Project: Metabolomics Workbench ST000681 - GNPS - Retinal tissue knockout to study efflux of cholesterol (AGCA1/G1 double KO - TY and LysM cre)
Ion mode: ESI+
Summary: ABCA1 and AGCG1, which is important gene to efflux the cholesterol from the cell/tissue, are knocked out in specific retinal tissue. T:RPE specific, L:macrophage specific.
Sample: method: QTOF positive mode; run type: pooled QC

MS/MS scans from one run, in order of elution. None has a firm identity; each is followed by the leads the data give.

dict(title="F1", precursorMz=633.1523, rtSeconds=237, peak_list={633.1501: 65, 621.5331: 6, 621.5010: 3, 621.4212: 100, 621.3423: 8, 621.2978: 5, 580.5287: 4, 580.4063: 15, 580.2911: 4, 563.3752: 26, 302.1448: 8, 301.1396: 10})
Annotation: Reads as siloxane background ion. A better scan would help confirm this. Estimated probability 0.93.

dict(title="F2", precursorMz=537.3808, rtSeconds=241, peak_list={537.3776: (43, "C31H53O7+ precursor"), 409.3314: (100, "C25H45O4+ (C6H8O3 lost)"), 409.2765: 7, 409.2105: 5, 403.3155: 3, 392.2888: 35, 385.2971: (9, "C22H41O5+ (C9H12O2 lost)"), 369.3214: 5, 369.2943: 4, 369.1926: 3, 338.3413: 47, 321.3167: (5, "C22H41O+"), 303.3008: 4, 280.1642: 4, 168.0379: 4, 167.0349: (7, "C8H7O4+"), 150.0251: 20, 149.0228: (35, "C8H5O3+"), 129.0544: (4, "C6H9O3+")})
Annotation: Ion formula probably C31H53O7+. Estimated probability 0.51.

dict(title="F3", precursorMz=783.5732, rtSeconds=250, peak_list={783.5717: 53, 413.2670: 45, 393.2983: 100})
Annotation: Ion C46H80NaO8+, likely [M+Na]+ of C46H80O8; structure open. Estimated probability 0.83.

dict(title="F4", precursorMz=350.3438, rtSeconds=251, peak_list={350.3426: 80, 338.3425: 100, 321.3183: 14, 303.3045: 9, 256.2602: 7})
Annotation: Tentative formulas, best first: C23H44NO+ (score 0.61, explains 47%). Top candidate: [M+H]+ of C23H43NO.

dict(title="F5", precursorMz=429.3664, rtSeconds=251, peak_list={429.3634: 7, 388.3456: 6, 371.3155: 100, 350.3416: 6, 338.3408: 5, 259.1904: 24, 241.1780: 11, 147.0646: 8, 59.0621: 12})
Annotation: Tentative formulas, best first: C24H49N2O4+ (score 0.25, explains 64%).

dict(title="F6", precursorMz=766.4223, rtSeconds=258, peak_list={766.4225: (100, "C44H61KN3O6+ precursor"), 653.5351: 2, 653.4712: (3, "C43H61N2O3+ (CKNO3 lost)"), 653.3387: 74, 642.5066: 4, 642.4349: 4, 636.4508: (11, "C42H58N3O2+ (C2H3KO4 lost)"), 636.3240: 5, 625.3999: 4, 619.2939: 46, 589.2824: 6, 491.3472: 3, 447.1714: 10, 430.3907: (4, "C25H52NO4+"), 391.1092: 3, 353.1889: 3})
Annotation: Ion formula probably C44H61KN3O6+. Another ion of the same compound would help confirm this. Estimated probability 0.51.

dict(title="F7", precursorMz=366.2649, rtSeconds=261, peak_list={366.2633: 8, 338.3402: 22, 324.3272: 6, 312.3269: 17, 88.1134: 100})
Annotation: Small ions: 88.1134 C5H14N+. Tentative formulas, best first: C21H36NO4+ (score 0.32, explains 37%).

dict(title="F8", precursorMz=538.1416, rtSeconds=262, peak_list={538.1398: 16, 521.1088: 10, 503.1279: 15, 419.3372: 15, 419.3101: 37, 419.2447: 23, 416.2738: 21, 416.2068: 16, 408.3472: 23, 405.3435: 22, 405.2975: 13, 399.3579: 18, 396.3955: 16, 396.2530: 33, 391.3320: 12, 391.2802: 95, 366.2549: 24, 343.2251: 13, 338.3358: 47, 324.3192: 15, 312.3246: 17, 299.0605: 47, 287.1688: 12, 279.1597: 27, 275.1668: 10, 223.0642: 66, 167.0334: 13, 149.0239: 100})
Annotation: Reads as siloxane background ion. A better scan would help confirm this. Estimated probability 0.93.

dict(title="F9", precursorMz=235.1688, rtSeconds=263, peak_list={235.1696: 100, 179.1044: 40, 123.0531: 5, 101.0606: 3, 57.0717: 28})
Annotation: Ion formula probably C15H23O2+.

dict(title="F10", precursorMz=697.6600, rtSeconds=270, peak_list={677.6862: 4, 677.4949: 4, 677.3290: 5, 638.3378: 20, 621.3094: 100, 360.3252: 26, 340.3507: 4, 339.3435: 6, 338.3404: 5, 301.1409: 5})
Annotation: Ion formula probably C44H86N2NaO2+. Another ion of the same compound would help confirm this. Some main peaks are unassigned, so the spectrum may be mixed.

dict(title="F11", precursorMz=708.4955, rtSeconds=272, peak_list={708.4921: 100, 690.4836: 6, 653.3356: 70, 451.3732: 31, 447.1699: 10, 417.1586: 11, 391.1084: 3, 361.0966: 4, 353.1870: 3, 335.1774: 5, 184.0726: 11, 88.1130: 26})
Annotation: Ion formula probably C40H71NO7P+.

dict(title="F12", precursorMz=605.3187, rtSeconds=276, peak_list={605.3124: (57, "C33H51O6P2+ precursor"), 531.3738: 22, 467.2444: 7, 417.1585: (100, "C19H31O6P2+ (C14H20 lost)")})
Annotation: Ion C33H51O6P2+, likely [M+H]+ of C33H50O6P2; structure open. A better scan would help confirm this. Estimated probability 0.84.
Chance of each structure for C33H50O6P2 [M+H]+: Bis (2,4-di-tert-butylphenyl) pentaerythritol diphosphite, CC(C)(C)c1ccc(OP2OCC3(CO2)COP(Oc2ccc(C(C)(C)C)cc2C(C)(C)C)OC3)c(C(C)(C)C)c1 (0.24) | CC(C)(C)c1cccc(C(C)(C)C)c1OP1OCC2(CO1)COP(Oc1c(C(C)(C)C)cccc1C(C)(C)C)OC2 (0.05) | CC(C)Cc1ccc(OP2OCC3(COP(Oc4ccc(C(C)(C)C)cc4CC(C)C)OC3)CO2)c(C(C)(C)C)c1 (0.03) | other (0.68)

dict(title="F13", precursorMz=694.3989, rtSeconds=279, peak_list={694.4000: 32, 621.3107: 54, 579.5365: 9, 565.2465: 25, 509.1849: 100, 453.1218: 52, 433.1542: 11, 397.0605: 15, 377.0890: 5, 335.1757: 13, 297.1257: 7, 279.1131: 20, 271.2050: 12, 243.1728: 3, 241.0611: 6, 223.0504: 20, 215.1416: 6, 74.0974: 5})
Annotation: Small ions: 74.0974 C4H12N+. Tentative formulas, best first: C37H60NO9S+ (score 0.13, explains 96%).

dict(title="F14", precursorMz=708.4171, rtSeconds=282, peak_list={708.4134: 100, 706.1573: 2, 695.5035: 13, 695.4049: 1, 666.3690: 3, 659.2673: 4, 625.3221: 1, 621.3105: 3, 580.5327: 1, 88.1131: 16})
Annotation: Precursor loses C3H6 to 666.3690. Small ions: 88.1131 C5H14N+.

dict(title="F15", precursorMz=143.1535, rtSeconds=299, peak_list={143.1543: (100, "C8H19N2+ precursor"), 125.1108: 4, 102.0966: 5, 101.1101: 12, 84.0811: (6, "C5H10N+ (C3H9N lost)"), 71.0624: 2, 69.0781: 2, 60.0496: 2, 60.0431: 2, 59.0611: (31, "C2H7N2+ (C6H12 lost)")})
Annotation: Ion C8H19N2+, likely [M+H]+ of C8H18N2; structure open. Likely class: Organonitrogen compounds. Estimated probability 0.86.
Chance of each structure for C8H18N2 [M+H]+: N,N'-di(propan-2-yl)ethene-1,2-diamine, CC(C)NC=CNC(C)C (0.06) | N,N'-di(propan-2-yl)ethanimidamide, CC(=NC(C)C)NC(C)C (0.06) | other (0.88)

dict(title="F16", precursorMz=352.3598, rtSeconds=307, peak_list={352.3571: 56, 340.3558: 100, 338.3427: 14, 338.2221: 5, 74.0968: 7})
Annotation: Tentative formulas, best first: C23H46NO+ (score 0.59, explains 54%). Top candidate: [M+H]+ of C23H45NO. Assuming C23H46NO+: fragments: 338.3427 C22H44NO+, 74.0968 C4H12N+.

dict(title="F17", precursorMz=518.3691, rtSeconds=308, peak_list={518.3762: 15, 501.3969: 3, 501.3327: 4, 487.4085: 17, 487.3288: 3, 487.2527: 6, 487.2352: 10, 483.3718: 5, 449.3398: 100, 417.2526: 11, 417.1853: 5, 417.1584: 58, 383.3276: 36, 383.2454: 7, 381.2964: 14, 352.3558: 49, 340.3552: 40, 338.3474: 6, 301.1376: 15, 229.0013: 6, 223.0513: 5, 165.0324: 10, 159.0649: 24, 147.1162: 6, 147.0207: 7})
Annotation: Ion formula probably C27H52NO8+. This spectrum alone may not be enough to confirm it. Some main peaks are unassigned, so the spectrum may be mixed.

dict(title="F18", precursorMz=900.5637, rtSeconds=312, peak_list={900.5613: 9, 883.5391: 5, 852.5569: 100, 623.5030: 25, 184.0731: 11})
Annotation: Ion formula probably C47H83NO13P+.

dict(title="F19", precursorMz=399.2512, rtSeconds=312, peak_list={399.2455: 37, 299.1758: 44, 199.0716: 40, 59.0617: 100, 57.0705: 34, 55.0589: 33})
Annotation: Ion formula probably C18H40O7P+.
